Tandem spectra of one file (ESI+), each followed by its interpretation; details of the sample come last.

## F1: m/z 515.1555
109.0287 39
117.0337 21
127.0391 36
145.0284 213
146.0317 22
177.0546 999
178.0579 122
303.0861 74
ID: Likely formula C26H26O11 ([M+H]+, ion C26H27O11+). Class: Cinnamic acids and derivatives. Estimated probability 0.71. Observed at 225 s.
Possible structures for C26H28O12 [M+H-H2O]+ (probability): COc1cc(C=CC(=O)OC2C(O)C(O)C(O)C(OC(=O)C=Cc3ccc(O)c(OC)c3)C2O)ccc1O (0.09); COc1cc(C=CC(=O)OC2C(O)C(O)C(OC(=O)C=Cc3ccc(O)c(OC)c3)C(O)C2O)ccc1O (0.06); something else (0.85)
Peak formulas, by exact mass: 145.0284: C9H5O2+; 177.0546: C10H9O3+; 303.0861: C16H15O6+

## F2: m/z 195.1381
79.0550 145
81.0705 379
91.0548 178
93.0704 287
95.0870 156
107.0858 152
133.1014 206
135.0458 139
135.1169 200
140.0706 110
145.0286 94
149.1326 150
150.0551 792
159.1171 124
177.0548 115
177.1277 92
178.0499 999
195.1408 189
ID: Composition C12H19O2+; not identified further. Observed at 228 s.

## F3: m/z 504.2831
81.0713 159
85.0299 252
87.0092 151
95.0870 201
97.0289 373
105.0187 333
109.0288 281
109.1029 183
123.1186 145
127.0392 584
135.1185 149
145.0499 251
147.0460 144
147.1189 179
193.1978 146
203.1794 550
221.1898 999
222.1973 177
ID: Likely formula C24H38O10 ([M+NH4]+, ion C24H42NO10+). Estimated probability 0.80. Observed at 230 s.
Peak formulas, by exact mass: 97.0289: C5H5O2+; 105.0187: C3H5O4+; 109.0288: C6H5O2+; 127.0392: C6H7O3+; 145.0499: C6H9O4+; 203.1794: C15H23+; 221.1898: C15H25O+

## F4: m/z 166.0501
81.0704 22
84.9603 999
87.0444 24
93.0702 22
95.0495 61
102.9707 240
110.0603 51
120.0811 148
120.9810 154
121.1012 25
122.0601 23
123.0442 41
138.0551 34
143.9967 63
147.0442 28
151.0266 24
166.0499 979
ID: Reads as calcium adduct ion (CaC2H12N3O3+). Estimated probability 0.59. Observed at 231 s.

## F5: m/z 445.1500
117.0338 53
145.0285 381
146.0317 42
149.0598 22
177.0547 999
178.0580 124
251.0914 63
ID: [M+H]+ of C23H24O9; best candidate, uncertain: Diferuloyl glycerol, COc1cc(C=CC(=O)OCC(O)COC(=O)C=Cc2ccc(O)c(OC)c2)ccc1O. Class: Cinnamic acids and derivatives. Estimated probability 0.61. Observed at 231 s.
Possible structures for C23H24O9 [M+H]+ (probability): Diferuloyl glycerol, COc1cc(C=CC(=O)OCC(O)COC(=O)C=Cc2ccc(O)c(OC)c2)ccc1O (0.61); 1,2-diferuloyl-glycerol, COc1cc(C=CC(=O)OCC(CO)OC(=O)C=Cc2ccc(O)c(OC)c2)ccc1O (0.26); something else (0.13)
Peak formulas, by exact mass: 117.0338: C8H5O+; 145.0285: C9H5O2+; 177.0547: C10H9O3+; 251.0914: C13H15O5+ (C10H10O4 lost)

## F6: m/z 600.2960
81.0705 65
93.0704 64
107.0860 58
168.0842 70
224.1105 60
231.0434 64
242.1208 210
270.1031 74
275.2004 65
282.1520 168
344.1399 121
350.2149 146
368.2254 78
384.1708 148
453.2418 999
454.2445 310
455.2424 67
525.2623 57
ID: Fragments with one fitting formula: 107.0860 C8H11+, 93.0704 C7H9+, 81.0705 C6H9+. Observed at 233 s.

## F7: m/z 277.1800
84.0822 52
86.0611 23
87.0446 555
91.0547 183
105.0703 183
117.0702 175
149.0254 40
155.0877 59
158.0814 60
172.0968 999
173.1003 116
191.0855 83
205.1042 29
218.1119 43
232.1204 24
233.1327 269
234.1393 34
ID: Best ion formula, uncertain: C17H25O3+. This spectrum alone may not be enough to confirm it. Some main peaks are unassigned, so the spectrum may be mixed. Observed at 236 s.

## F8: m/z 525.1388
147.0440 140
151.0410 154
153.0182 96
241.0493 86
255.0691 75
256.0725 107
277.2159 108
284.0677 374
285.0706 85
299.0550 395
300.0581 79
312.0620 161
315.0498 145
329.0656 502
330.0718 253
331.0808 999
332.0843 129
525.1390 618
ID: Likely formula C27H24O11 ([M+H]+, ion C27H25O11+). Estimated probability 0.81. Observed at 238 s.
Possible structures for C27H24O11 [M+H]+ (probability): COc1cc(C(=O)C(CO)Oc2c(OC)cc(-c3cc(=O)c4c(O)cc(O)cc4o3)cc2OC)ccc1O (in silico) (0.20); something else (0.80)
Peak formulas, by exact mass: 147.0440: C9H7O2+; 153.0182: C7H5O4+; 241.0493: C14H9O4+; 284.0677: C16H12O5+•; 299.0550: C16H11O6+; 315.0498: C16H11O7+; 329.0656: C17H13O7+ (C10H12O4 lost); 331.0808: C17H15O7+ (C10H10O4 lost); 525.1390: C27H25O11+ (precursor)

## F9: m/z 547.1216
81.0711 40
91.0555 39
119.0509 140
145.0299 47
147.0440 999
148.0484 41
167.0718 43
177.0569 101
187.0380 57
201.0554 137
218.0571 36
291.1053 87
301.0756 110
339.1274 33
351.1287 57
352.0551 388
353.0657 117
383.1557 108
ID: Likely formula C27H24O11 ([M+Na]+, ion C27H24NaO11+). Another ion of the same compound would help confirm this. Estimated probability 0.76. Observed at 239 s.
Peak formulas, by exact mass: 147.0440: C9H7O2+; 187.0380: C9H8NaO3+; 201.0554: C12H9O3+; 352.0551: C17H13NaO7+•; 353.0657: C19H13O7+ (C8H11NaO4 lost)

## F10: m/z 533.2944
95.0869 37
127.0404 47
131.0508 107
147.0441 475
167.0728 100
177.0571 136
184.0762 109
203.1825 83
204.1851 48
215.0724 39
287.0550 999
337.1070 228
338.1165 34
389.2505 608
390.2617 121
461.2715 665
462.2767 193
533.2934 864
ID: Best ion formula, uncertain: C24H46NaO11+. A better scan would help confirm this. Estimated probability 0.73. Observed at 240 s.
Peak formulas, by exact mass: 147.0441: C9H7O2+; 389.2505: C18H38NaO7+ (C6H8O4 lost); 461.2715: C21H42NaO9+ (C3H4O2 lost); 533.2934: C24H46NaO11+ (precursor)

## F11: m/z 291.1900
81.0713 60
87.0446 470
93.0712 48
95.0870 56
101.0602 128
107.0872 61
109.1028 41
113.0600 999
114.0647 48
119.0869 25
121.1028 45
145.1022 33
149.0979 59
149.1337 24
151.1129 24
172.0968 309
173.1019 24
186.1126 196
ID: Fragments with one fitting formula: 113.0600 C6H9O2+, 101.0602 C5H9O2+, 87.0446 C4H7O2+. Observed at 241 s.

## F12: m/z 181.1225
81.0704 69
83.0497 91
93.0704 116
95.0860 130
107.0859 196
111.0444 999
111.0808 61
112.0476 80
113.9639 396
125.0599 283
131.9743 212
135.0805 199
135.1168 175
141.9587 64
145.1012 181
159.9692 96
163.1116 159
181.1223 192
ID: Likely formula C11H16O2 ([M+H]+, ion C11H17O2+). Estimated probability 0.76. Observed at 241 s.
Peak formulas, by exact mass: 81.0704: C6H9+ (C5H8O2 lost); 83.0497: C5H7O+ (C6H10O lost); 93.0704: C7H9+ (C4H8O2 lost); 95.0860: C7H11+ (C4H6O2 lost); 107.0859: C8H11+ (C3H6O2 lost); 111.0444: C6H7O2+ (C5H10 lost); 111.0808: C7H11O+ (C4H6O lost); 125.0599: C7H9O2+ (C4H8 lost); 135.0805: C9H11O+ (C2H6O lost); 135.1168: C10H15+ (CH2O2 lost); 145.1012: C11H13+ (2 H2O lost); 163.1116: C11H15O+ (H2O lost); 181.1223: C11H17O2+ (precursor)

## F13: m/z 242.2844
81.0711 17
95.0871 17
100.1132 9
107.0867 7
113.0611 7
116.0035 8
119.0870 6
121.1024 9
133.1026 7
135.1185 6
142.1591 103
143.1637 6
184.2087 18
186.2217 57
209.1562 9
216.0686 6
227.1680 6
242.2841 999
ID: [M]+ of C16H36N, probably Tetrabutylammonium, CCCC[N+](CCCC)(CCCC)CCCC. Class: Organonitrogen compounds. A better scan would help confirm this. Estimated probability 0.75. Observed at 241 s.
Possible structures for C16H36N [M]+ (probability): Tetrabutylammonium, CCCC[N+](CCCC)(CCCC)CCCC (0.75); something else (0.25)
Peak formulas, by exact mass: 100.1132: C6H14N+ (C10H22 lost); 142.1591: C9H20N+ (C7H16 lost); 186.2217: C12H28N+ (C4H8 lost); 242.2841: C16H36N+ (precursor)

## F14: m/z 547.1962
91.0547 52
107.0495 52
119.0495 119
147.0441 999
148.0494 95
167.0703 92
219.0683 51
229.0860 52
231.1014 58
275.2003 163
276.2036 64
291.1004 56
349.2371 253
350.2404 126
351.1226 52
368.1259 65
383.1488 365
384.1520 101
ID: Likely formula C31H30O9 ([M+H]+, ion C31H31O9+). Estimated probability 0.72. Observed at 246 s.
Peak formulas, by exact mass: 91.0547: C7H7+; 107.0495: C7H7O+; 119.0495: C8H7O+; 147.0441: C9H7O2+; 167.0703: C9H11O3+; 229.0860: C14H13O3+; 231.1014: C14H15O3+; 351.1226: C21H19O5+ (C10H12O4 lost); 383.1488: C22H23O6+ (C9H8O3 lost)

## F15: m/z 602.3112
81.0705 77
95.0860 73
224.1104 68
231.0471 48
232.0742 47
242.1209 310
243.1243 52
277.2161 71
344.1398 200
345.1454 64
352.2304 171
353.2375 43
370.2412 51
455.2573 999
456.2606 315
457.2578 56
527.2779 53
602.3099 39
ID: Best ion formula, uncertain: C28H48N3O9S+. Class: Carboxylic acids and derivatives. Another ion of the same compound would help confirm this. Estimated probability 0.74. Observed at 247 s.
Peak formulas, by exact mass: 81.0705: C6H9+; 95.0860: C7H11+; 224.1104: C12H18NOS+; 231.0471: C4H11N2O9+; 242.1209: C12H20NO2S+; 277.2161: C18H29O2+; 344.1398: C15H24N2O5S+•; 352.2304: C20H34NO2S+; 353.2375: C17H37O5S+; 370.2412: C20H36NO3S+; 455.2573: C23H39N2O5S+ (C5H9NO4 lost); 457.2578: C19H41N2O8S+ (C9H7NO lost); 527.2779: C26H43N2O7S+ (C2H5NO2 lost); 602.3099: C28H48N3O9S+ (precursor)

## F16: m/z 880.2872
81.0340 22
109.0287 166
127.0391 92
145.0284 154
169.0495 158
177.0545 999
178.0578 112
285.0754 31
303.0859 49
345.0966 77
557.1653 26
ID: Tentatively COc1cc(C=CC(=O)OCC2OC(COC(C)=O)(OC3OC(COC(C)=O)C(O)C(OC(C)=O)C3OC(C)=O)C(OC(=O)C=Cc3ccc(O)c(OC)c3)C2O)ccc1O or a related isomer (C40H46O21, [M+NH4]+). Class: Carboxylic acids and derivatives. Estimated probability 0.53. Observed at 251 s.
Possible structures for C40H46O21 [M+NH4]+ (probability): COc1cc(C=CC(=O)OCC2OC(COC(C)=O)(OC3OC(COC(C)=O)C(OC(C)=O)C(O)C3OC(C)=O)C(OC(=O)C=Cc3ccc(O)c(OC)c3)C2O)ccc1O (0.30); COc1cc(C=CC(=O)OCC2OC(COC(C)=O)(OC3OC(COC(C)=O)C(O)C(OC(C)=O)C3OC(C)=O)C(OC(=O)C=Cc3ccc(O)c(OC)c3)C2O)ccc1O (0.19); COc1cc(C=CC(=O)OCC2OC(COC(C)=O)(OC3OC(COC(C)=O)C(OC(C)=O)C(OC(C)=O)C3O)C(OC(=O)C=Cc3ccc(O)c(OC)c3)C2O)ccc1O (0.09); something else (0.42)
Peak formulas, by exact mass: 109.0287: C6H5O2+; 127.0391: C6H7O3+; 145.0284: C9H5O2+; 169.0495: C8H9O4+; 177.0545: C10H9O3+; 303.0859: C16H15O6+; 345.0966: C18H17O7+

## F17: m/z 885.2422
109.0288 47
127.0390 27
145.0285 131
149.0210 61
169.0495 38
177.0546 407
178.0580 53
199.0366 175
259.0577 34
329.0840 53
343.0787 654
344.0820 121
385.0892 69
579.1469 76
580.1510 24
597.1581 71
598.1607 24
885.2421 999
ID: Tentatively COc1cc(C=CC(=O)OCC2OC(COC(C)=O)(OC3OC(COC(C)=O)C(O)C(OC(C)=O)C3OC(C)=O)C(OC(=O)C=Cc3ccc(O)c(OC)c3)C2O)ccc1O or a related isomer (C40H46O21, [M+Na]+). Class: Carboxylic acids and derivatives. Estimated probability 0.53. Observed at 251 s.
Possible structures for C40H46O21 [M+Na]+ (probability): COc1cc(C=CC(=O)OCC2OC(COC(C)=O)(OC3OC(COC(C)=O)C(OC(C)=O)C(O)C3OC(C)=O)C(OC(=O)C=Cc3ccc(O)c(OC)c3)C2O)ccc1O (0.30); COc1cc(C=CC(=O)OCC2OC(COC(C)=O)(OC3OC(COC(C)=O)C(O)C(OC(C)=O)C3OC(C)=O)C(OC(=O)C=Cc3ccc(O)c(OC)c3)C2O)ccc1O (0.19); COc1cc(C=CC(=O)OCC2OC(COC(C)=O)(OC3OC(COC(C)=O)C(OC(C)=O)C(OC(C)=O)C3O)C(OC(=O)C=Cc3ccc(O)c(OC)c3)C2O)ccc1O (0.12); COc1cc(C=CC(=O)OCC2OC(CO)(OC3OC(COC(C)=O)C(OC(C)=O)C(OC(C)=O)C3OC(C)=O)C(OC(=O)C=Cc3ccc(O)c(OC)c3)C2O)ccc1O (0.06); something else (0.33)
Peak formulas, by exact mass: 109.0288: C6H5O2+; 127.0390: C6H7O3+; 145.0285: C9H5O2+; 149.0210: C6H6NaO3+; 169.0495: C8H9O4+; 177.0546: C10H9O3+; 199.0366: C10H8NaO3+; 259.0577: C12H12NaO5+; 329.0840: C12H18NaO9+; 343.0787: C16H16NaO7+; 385.0892: C18H18NaO8+; 579.1469: C28H28NaO12+; 597.1581: C28H30NaO13+; 885.2421: C40H46NaO21+ (precursor)

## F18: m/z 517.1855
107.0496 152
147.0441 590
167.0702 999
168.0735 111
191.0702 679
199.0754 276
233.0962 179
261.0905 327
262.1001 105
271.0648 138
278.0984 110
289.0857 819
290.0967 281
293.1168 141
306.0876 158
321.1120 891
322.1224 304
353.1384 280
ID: Likely formula C30H28O8 ([M+H]+, ion C30H29O8+). Estimated probability 0.79. Observed at 252 s.
Peak formulas, by exact mass: 107.0496: C7H7O+; 147.0441: C9H7O2+; 167.0702: C9H11O3+; 191.0702: C11H11O3+; 199.0754: C13H11O2+; 233.0962: C17H13O+; 262.1001: C18H14O2+•; 289.0857: C19H13O3+; 321.1120: C20H17O4+ (C10H12O4 lost); 353.1384: C21H21O5+ (C9H8O3 lost)

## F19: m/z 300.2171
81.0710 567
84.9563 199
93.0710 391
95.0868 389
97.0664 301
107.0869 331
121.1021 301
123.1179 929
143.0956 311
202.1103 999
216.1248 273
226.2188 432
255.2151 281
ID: Best ion formula, uncertain: C16H30NO4+. A better scan would help confirm this. Observed at 253 s.

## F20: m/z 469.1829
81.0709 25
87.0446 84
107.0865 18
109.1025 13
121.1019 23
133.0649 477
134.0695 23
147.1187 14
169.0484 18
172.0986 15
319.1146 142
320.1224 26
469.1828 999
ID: Best ion formula, uncertain: C24H30NaO8+. Estimated probability 0.54. Observed at 254 s.
Peak formulas, by exact mass: 81.0709: C6H9+; 87.0446: C4H7O2+; 121.1019: C9H13+; 133.0649: C9H9O+; 469.1828: C24H30NaO8+ (precursor)

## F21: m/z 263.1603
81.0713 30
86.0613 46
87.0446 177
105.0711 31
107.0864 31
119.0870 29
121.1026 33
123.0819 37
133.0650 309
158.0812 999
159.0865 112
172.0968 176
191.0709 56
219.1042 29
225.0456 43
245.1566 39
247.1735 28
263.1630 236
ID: Best ion formula, uncertain: C11H23N2O5+. A better scan would help confirm this. Estimated probability 0.78. Observed at 255 s.
Peak formulas, by exact mass: 87.0446: C4H7O2+ (C7H16N2O3 lost); 133.0650: C9H9O+ (C2H14N2O4 lost); 158.0812: C7H12NO3+ (C4H11NO2 lost); 172.0968: C8H14NO3+ (C3H9NO2 lost); 263.1630: C11H23N2O5+ (precursor)

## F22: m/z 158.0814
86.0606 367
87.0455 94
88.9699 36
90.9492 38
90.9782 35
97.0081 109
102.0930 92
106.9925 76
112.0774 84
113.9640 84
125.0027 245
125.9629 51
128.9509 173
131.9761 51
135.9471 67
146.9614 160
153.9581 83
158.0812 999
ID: Best ion formula, uncertain: C7H12NO3+. Another ion of the same compound would help confirm this. Observed at 256 s.

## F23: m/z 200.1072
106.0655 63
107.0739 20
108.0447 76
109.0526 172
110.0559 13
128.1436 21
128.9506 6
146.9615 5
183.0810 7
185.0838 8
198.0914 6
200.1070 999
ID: Likely formula C13H13NO ([M+H]+, ion C13H14NO+). Class: Benzene and substituted derivatives. Estimated probability 0.99. Observed at 262 s.
Possible structures for C13H13NO [M+H]+ (probability): p-(p-Toluidino)phenol, Cc1ccc(Nc2ccc(O)cc2)cc1 (0.16); 4-(2-methylanilino)phenol, Cc1ccccc1Nc1ccc(O)cc1 (0.03); something else (0.81)
Peak formulas, by exact mass: 106.0655: C7H8N+ (C6H6O lost); 107.0739: C7H9N+•; 108.0447: C6H6NO+ (C7H8 lost); 109.0526: C6H7NO+•; 183.0810: C13H11O+ (NH3 lost); 200.1070: C13H14NO+ (precursor)

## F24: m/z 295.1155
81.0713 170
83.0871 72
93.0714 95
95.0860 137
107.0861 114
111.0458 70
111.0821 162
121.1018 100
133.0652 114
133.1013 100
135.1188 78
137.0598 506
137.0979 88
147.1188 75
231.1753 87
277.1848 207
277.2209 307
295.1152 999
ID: Best ion formula, uncertain: C13H20NaO6+. Another ion of the same compound would help confirm this. Observed at 266 s.

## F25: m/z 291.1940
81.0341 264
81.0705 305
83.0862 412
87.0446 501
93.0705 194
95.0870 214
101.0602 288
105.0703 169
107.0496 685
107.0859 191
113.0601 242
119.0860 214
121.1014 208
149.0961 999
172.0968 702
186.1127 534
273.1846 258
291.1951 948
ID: Best ion formula, uncertain: C18H27O3+. Estimated probability 0.76. Observed at 267 s.
Peak formulas, by exact mass: 81.0341: C5H5O+; 81.0705: C6H9+; 83.0862: C6H11+; 87.0446: C4H7O2+; 93.0705: C7H9+ (C11H18O3 lost); 101.0602: C5H9O2+ (C13H18O lost); 105.0703: C8H9+ (C10H18O3 lost); 107.0496: C7H7O+ (C11H20O2 lost); 107.0859: C8H11+ (C10H16O3 lost); 113.0601: C6H9O2+ (C12H18O lost); 119.0860: C9H11+ (C9H16O3 lost); 121.1014: C9H13+ (C9H14O3 lost); 149.0961: C10H13O+ (C8H14O2 lost); 273.1846: C18H25O2+ (H2O lost); 291.1951: C18H27O3+ (precursor)

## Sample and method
Source: Zea mays
MS platform: Q-Exactive
Study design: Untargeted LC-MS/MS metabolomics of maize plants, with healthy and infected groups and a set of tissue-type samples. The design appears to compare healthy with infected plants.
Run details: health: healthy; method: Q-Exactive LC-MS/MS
Title: 3D-Maize I
MassIVE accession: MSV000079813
